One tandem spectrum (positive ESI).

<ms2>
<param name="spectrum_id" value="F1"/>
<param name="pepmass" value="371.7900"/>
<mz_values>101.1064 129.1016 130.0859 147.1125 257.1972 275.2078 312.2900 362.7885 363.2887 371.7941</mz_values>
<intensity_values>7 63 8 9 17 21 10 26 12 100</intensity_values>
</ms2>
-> By mass alone: 101.1064 C5H13N2+. Observed at 7.1 min.

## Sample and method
Source: Photorhabdus or Xenorhabdus
MS platform: impact
Preparation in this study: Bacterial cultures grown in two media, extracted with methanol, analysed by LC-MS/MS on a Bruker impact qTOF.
Material: bacterial culture extract
Extract: methanol
Method: Bruker impact qTOF LC-MS/MS
Title: PhotoXeno Thai screen
